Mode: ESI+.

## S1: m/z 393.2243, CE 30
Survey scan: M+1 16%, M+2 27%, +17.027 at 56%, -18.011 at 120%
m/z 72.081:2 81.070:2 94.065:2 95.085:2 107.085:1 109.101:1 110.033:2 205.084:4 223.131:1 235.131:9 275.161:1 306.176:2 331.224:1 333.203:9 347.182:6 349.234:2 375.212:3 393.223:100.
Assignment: Ion C20H34NaO6+, likely [M+Na]+ of C20H34O6; structure open. Retention time: 245 s.
Annotated peaks: 393.223 = C20H34NaO6+ precursor | 349.234 = C19H34NaO4+ (loss of CO2) | 347.182 = C18H28NaO5+ (loss of C2H6O) | 333.203 = C18H30NaO4+ (loss of C2H4O2) | 331.224 = C19H32NaO3+ (loss of CH2O3) | 275.161 = C15H24NaO3+ | 235.131 = C12H20NaO3+ | 223.131 = C11H20NaO3+ | 205.084 = C10H14NaO3+ | 109.101 = C8H13+ | 107.085 = C8H11+ | 95.085 = C7H11+ | 81.070 = C6H9+

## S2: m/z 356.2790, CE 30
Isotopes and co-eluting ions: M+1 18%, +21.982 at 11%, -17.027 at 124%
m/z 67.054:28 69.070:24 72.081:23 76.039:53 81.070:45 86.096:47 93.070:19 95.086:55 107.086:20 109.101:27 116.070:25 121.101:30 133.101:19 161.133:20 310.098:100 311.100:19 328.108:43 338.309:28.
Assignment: Tentative composition C20H38NO4+. Retention time: 252 s.
Annotated peaks: 161.133 = C12H17+ | 133.101 = C10H13+ | 121.101 = C9H13+ | 109.101 = C8H13+ | 107.086 = C8H11+ | 95.086 = C7H11+ | 93.070 = C7H9+ | 81.070 = C6H9+ | 69.070 = C5H9+ | 67.054 = C5H7+

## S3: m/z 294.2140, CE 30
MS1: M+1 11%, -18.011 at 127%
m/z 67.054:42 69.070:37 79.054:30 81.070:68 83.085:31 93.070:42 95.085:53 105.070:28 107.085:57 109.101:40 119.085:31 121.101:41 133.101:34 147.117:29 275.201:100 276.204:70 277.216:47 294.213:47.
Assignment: Ion formula C18H29O3+; adduct and structure open. The selected precursor is its M+1 isotope peak. Retention time: 245 s.

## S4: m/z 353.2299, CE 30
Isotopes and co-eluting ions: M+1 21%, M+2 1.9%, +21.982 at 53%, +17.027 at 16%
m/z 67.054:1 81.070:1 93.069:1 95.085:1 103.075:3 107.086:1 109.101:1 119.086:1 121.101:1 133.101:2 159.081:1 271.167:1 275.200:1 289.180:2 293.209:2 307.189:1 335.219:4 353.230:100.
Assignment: Tentative composition C18H34NaO5+. Another ion of the same compound would help confirm this. Retention time: 250 s.
Annotated peaks: 353.230 = C18H34NaO5+ precursor | 335.219 = C18H32NaO4+ (loss of H2O) | 307.189 = C16H28NaO4+ (loss of C2H6O) | 293.209 = C16H30NaO3+ (loss of C2H4O2) | 275.200 = C18H27O2+ (loss of H7NaO3) | 159.081 = C11H11O+ | 133.101 = C10H13+ | 121.101 = C9H13+ | 119.086 = C9H11+ | 109.101 = C8H13+ | 107.086 = C8H11+ | 103.075 = C5H11O2+ | 95.085 = C7H11+ | 93.069 = C7H9+ | 81.070 = C6H9+ | 67.054 = C5H7+

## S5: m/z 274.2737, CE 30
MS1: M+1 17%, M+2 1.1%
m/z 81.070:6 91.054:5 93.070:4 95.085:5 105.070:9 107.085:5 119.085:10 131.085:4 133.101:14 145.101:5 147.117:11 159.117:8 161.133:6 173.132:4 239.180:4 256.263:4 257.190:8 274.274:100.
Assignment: Ion formula C16H36NO2+; adduct and structure open. Retention time: 246 s.

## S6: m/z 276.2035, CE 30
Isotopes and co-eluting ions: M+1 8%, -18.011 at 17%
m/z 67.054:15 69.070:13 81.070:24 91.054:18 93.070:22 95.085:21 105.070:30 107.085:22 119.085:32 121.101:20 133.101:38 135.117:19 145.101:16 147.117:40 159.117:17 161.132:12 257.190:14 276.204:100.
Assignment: Ion formula C18H27O2+; adduct and structure open. The selected precursor is its M+1 isotope peak. Retention time: 245 s.

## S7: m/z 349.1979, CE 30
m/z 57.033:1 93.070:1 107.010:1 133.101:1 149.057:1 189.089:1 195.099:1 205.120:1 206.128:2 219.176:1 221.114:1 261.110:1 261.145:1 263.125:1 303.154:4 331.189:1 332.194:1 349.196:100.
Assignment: Ion formula C18H30NaO5+; adduct and structure open. Another ion of the same compound would help confirm this. The spectrum may be mixed. Retention time: 253 s.
Annotated peaks: 349.196 = C18H30NaO5+ precursor | 331.189 = C18H28NaO4+ (loss of H2O) | 263.125 = C13H20NaO4+ (loss of C5H10O) | 261.145 = C14H22NaO3+ (loss of C4H8O2) | 261.110 = C13H18NaO4+ (loss of C5H12O) | 221.114 = C11H18NaO3+ | 205.120 = C11H18NaO2+ | 195.099 = C9H16NaO3+ | 189.089 = C10H14NaO2+ | 149.057 = C7H10NaO2+ | 133.101 = C10H13+ | 107.010 = C4H4NaO2+ | 93.070 = C7H9+ | 57.033 = C3H5O+

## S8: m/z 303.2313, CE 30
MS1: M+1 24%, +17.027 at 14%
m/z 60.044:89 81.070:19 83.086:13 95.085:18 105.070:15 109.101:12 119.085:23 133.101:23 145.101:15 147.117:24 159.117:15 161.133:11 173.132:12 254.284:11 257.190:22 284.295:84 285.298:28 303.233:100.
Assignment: Tentative composition C20H31O2+. Retention time: 254 s.
Annotated peaks: 303.233 = C20H31O2+ precursor | 257.190 = C18H25O+ (loss of C2H6O) | 173.132 = C13H17+ | 161.133 = C12H17+ | 159.117 = C12H15+ | 147.117 = C11H15+ | 145.101 = C11H13+ | 133.101 = C10H13+ | 119.085 = C9H11+ | 109.101 = C8H13+ | 105.070 = C8H9+ | 95.085 = C7H11+ | 83.086 = C6H11+ | 81.070 = C6H9+

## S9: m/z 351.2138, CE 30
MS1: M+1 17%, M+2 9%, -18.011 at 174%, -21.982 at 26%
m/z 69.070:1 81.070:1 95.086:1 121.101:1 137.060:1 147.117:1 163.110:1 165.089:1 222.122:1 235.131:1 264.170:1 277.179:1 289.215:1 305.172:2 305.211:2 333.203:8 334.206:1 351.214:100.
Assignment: Tentative composition C18H32NaO5+. Retention time: 244 s.
Annotated peaks: 351.214 = C18H32NaO5+ precursor | 333.203 = C18H30NaO4+ (loss of H2O) | 305.172 = C16H26NaO4+ (loss of C2H6O) | 289.215 = C17H30NaO2+ (loss of CH2O3) | 277.179 = C17H25O3+ (loss of CH7NaO2) | 235.131 = C12H20NaO3+ | 165.089 = C8H14NaO2+ | 163.110 = C9H16NaO+ | 147.117 = C11H15+ | 137.060 = C8H9O2+ | 121.101 = C9H13+ | 95.086 = C7H11+ | 81.070 = C6H9+ | 69.070 = C5H9+

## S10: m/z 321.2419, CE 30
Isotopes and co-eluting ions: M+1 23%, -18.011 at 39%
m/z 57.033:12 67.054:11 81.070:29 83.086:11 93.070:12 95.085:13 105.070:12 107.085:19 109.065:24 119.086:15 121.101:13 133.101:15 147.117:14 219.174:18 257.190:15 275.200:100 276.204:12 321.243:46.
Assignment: Tentatively the lipid FA 18:4;O ethyl ester (C20H32O3, [M+H]+). Retention time: 254 s.
Annotated peaks: 321.243 = C20H33O3+ precursor | 275.200 = C18H27O2+ (loss of C2H6O) | 257.190 = C18H25O+ (loss of C2H8O2) | 219.174 = C15H23O+ | 147.117 = C11H15+ | 133.101 = C10H13+ | 121.101 = C9H13+ | 119.086 = C9H11+ | 109.065 = C7H9O+ | 107.085 = C8H11+ | 105.070 = C8H9+ | 95.085 = C7H11+ | 93.070 = C7H9+ | 83.086 = C6H11+ | 81.070 = C6H9+ | 67.054 = C5H7+ | 57.033 = C3H5O+

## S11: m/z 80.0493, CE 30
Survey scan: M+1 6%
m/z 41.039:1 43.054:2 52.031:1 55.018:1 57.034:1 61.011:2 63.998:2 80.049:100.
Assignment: Tentative composition C5H6N+. Retention time: 248 s.

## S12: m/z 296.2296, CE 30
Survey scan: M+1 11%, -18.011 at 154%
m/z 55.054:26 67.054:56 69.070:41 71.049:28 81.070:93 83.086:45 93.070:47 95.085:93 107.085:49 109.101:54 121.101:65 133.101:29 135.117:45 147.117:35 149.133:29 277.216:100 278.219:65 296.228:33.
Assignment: Ion formula C18H31O3+; adduct and structure open. The selected precursor is its M+1 isotope peak. Retention time: 251 s.

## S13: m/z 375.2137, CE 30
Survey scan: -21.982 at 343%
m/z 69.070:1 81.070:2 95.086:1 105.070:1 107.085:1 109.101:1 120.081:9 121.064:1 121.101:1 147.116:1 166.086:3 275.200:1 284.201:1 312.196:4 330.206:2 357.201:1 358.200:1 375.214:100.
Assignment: Fragments with one fitting formula: 147.116 C11H15+, 121.101 C9H13+, 120.081 C8H10N+, 109.101 C8H13+, 107.085 C8H11+, 105.070 C8H9+, 95.086 C7H11+, 81.070 C6H9+, 69.070 C5H9+. Possible markers: 120.081 (phenylalanine immonium). Retention time: 245 s.

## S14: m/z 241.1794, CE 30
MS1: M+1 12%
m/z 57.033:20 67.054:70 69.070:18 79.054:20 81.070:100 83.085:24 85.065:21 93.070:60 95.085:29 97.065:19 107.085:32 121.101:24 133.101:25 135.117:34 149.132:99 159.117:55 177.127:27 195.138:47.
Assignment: Tentatively the lipid FA 12:2;O ethyl ester (C14H24O3, [M+H]+). Retention time: 254 s.
Annotated peaks: 195.138 = C12H19O2+ (loss of C2H6O) | 177.127 = C12H17O+ (loss of C2H8O2) | 159.117 = C12H15+ (loss of C2H10O3) | 149.132 = C11H17+ (loss of C3H8O3) | 135.117 = C10H15+ | 121.101 = C9H13+ | 107.085 = C8H11+ | 97.065 = C6H9O+ | 95.085 = C7H11+ | 93.070 = C7H9+ | 85.065 = C5H9O+ | 83.085 = C6H11+ | 81.070 = C6H9+ | 79.054 = C6H7+ | 69.070 = C5H9+ | 67.054 = C5H7+ | 57.033 = C3H5O+

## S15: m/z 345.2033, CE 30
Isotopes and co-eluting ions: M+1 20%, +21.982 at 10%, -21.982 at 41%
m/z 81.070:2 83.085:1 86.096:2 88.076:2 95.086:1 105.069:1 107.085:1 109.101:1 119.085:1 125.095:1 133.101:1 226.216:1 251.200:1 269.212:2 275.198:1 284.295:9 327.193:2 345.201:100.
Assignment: Precursor loses H2O to 327.193. Fragments with one fitting formula: 133.101 C10H13+, 119.085 C9H11+, 109.101 C8H13+, 107.085 C8H11+, 105.069 C8H9+, 95.086 C7H11+, 88.076 C4H10NO+, 86.096 C5H12N+, 83.085 C6H11+, 81.070 C6H9+. Possible markers: 86.096 (leucine or isoleucine immonium). Retention time: 250 s.

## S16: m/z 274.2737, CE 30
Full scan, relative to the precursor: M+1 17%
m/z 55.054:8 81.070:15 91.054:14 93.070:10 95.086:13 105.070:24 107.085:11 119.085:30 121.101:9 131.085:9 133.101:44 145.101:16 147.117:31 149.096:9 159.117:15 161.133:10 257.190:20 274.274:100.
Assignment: Ion C16H36NO2+, likely [M+NH4]+ of C16H32O2; structure open. Retention time: 252 s.

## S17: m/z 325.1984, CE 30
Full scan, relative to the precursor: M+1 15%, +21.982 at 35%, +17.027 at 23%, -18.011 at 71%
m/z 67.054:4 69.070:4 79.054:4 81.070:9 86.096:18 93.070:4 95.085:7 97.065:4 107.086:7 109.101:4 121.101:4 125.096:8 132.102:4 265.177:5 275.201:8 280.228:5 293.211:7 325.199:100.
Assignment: Precursor loses C2H4O2 to 265.177. Fragments with one fitting formula: 132.102 C6H14NO2+, 125.096 C8H13O+, 121.101 C9H13+, 109.101 C8H13+, 107.086 C8H11+, 97.065 C6H9O+, 95.085 C7H11+, 93.070 C7H9+, 86.096 C5H12N+, 81.070 C6H9+, 79.054 C6H7+, 69.070 C5H9+, 67.054 C5H7+. Possible markers: 86.096 (leucine or isoleucine immonium). Retention time: 244 s.

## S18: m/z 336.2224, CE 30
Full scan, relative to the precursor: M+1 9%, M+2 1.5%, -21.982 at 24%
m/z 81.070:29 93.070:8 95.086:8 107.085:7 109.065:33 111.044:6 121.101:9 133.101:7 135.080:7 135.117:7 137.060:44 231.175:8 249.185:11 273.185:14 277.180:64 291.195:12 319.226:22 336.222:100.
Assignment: Tentative composition C18H32NaO4+. The selected precursor is its M+1 isotope peak. Retention time: 253 s.

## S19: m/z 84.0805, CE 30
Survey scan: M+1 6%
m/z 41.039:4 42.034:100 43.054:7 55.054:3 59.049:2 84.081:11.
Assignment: Ion C5H10N+, likely [M+H]+ of C5H9N; structure open. Likely class: Organonitrogen compounds. Retention time: 247 s.
Annotated peaks: 84.081 = C5H10N+ precursor | 43.054 = C3H7+ (loss of C2H3N) | 42.034 = C2H4N+ (loss of C3H6)
Chance of each structure for C5H9N [M+H]+: 0.32 Isovaleronitrile, CC(C)CC#N | 0.68 none of these

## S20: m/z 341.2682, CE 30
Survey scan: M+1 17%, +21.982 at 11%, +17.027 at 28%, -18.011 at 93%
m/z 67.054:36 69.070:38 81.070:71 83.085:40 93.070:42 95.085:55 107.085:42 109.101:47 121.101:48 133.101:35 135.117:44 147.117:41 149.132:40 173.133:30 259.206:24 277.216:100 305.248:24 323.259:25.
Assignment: Ion C20H37O4+, likely [M+H]+ of C20H36O4; structure open. Retention time: 251 s.
Annotated peaks: 323.259 = C20H35O3+ (loss of H2O) | 305.248 = C20H33O2+ (loss of 2 H2O) | 277.216 = C18H29O2+ (loss of C2H8O2) | 259.206 = C18H27O+ (loss of C2H10O3) | 173.133 = C13H17+ | 149.132 = C11H17+ | 147.117 = C11H15+ | 135.117 = C10H15+ | 133.101 = C10H13+ | 121.101 = C9H13+ | 109.101 = C8H13+ | 107.085 = C8H11+ | 95.085 = C7H11+ | 93.070 = C7H9+ | 83.085 = C6H11+ | 81.070 = C6H9+ | 69.070 = C5H9+ | 67.054 = C5H7+
Chance of each structure for C20H36O4 [M+H]+: 0.43 dimethyl (E)-octadec-9-enedioate, COC(=O)CCCCCCCC=CCCCCCCCC(=O)OC | 0.57 none of these

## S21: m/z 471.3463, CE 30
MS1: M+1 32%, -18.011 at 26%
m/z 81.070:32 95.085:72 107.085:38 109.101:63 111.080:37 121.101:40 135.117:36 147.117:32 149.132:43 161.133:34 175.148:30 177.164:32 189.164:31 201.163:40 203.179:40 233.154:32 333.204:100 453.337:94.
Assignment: Precursor loses H2O to 453.337. Fragments with one fitting formula: 161.133 C12H17+, 149.132 C11H17+, 147.117 C11H15+, 135.117 C10H15+, 121.101 C9H13+, 111.080 C7H11O+, 109.101 C8H13+, 107.085 C8H11+, 95.085 C7H11+, 81.070 C6H9+. Retention time: 247 s.

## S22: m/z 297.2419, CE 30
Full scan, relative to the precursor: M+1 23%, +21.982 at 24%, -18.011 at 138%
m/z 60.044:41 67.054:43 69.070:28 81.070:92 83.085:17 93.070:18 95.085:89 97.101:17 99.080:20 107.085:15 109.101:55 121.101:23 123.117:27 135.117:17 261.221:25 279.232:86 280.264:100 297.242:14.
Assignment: Ion formula C18H33O3+; adduct and structure open. Retention time: 247 s.
Annotated peaks: 297.242 = C18H33O3+ precursor | 279.232 = C18H31O2+ (loss of H2O) | 261.221 = C18H29O+ (loss of 2 H2O) | 135.117 = C10H15+ | 123.117 = C9H15+ | 121.101 = C9H13+ | 109.101 = C8H13+ | 107.085 = C8H11+ | 99.080 = C6H11O+ | 97.101 = C7H13+ | 95.085 = C7H11+ | 93.070 = C7H9+ | 83.085 = C6H11+ | 81.070 = C6H9+ | 69.070 = C5H9+ | 67.054 = C5H7+

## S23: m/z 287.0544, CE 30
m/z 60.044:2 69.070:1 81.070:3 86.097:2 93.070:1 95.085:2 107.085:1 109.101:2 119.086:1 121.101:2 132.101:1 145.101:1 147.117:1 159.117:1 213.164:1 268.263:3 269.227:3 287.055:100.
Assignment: Fragments with one fitting formula: 119.086 C9H11+, 93.070 C7H9+, 86.097 C5H12N+, 81.070 C6H9+, 69.070 C5H9+, 60.044 C2H6NO+. Possible markers: 86.097 (leucine or isoleucine immonium). The spectrum may be mixed. Retention time: 243 s.

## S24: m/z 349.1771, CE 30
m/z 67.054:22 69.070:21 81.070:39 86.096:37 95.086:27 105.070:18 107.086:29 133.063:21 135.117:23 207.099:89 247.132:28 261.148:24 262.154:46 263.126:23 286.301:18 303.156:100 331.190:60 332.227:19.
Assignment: Fragments with one fitting formula: 135.117 C10H15+, 107.086 C8H11+, 105.070 C8H9+, 95.086 C7H11+, 86.096 C5H12N+, 81.070 C6H9+, 69.070 C5H9+, 67.054 C5H7+. Possible markers: 86.096 (leucine or isoleucine immonium). The spectrum may be mixed. Retention time: 245 s.

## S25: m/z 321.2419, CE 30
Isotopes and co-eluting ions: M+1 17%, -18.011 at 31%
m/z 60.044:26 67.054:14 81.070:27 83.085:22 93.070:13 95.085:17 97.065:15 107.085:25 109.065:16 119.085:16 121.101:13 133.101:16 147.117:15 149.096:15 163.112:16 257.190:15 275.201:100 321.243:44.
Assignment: Tentatively the lipid FA 18:4;O ethyl ester (C20H32O3, [M+H]+). Retention time: 246 s.
Annotated peaks: 321.243 = C20H33O3+ precursor | 275.201 = C18H27O2+ (loss of C2H6O) | 257.190 = C18H25O+ (loss of C2H8O2) | 163.112 = C11H15O+ | 149.096 = C10H13O+ | 147.117 = C11H15+ | 133.101 = C10H13+ | 121.101 = C9H13+ | 119.085 = C9H11+ | 109.065 = C7H9O+ | 107.085 = C8H11+ | 97.065 = C6H9O+ | 95.085 = C7H11+ | 93.070 = C7H9+ | 83.085 = C6H11+ | 81.070 = C6H9+ | 67.054 = C5H7+

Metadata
Sample origin: Medicago sativa (alfalfa silage)
MS platform: Thermo Orbitrap Exploris 120
Study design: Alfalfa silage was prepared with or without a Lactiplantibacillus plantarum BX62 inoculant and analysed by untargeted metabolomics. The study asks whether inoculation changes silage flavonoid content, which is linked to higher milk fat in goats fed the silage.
Treatment: no inoculation (water spray control)
Material: alfalfa silage
Method: positive mode
Sample: chromatography: Reversed phase; Phenomenex Kinetex HILIC (50 x 2.1 mm, 2.6 μm); sample source: CK Silage
Data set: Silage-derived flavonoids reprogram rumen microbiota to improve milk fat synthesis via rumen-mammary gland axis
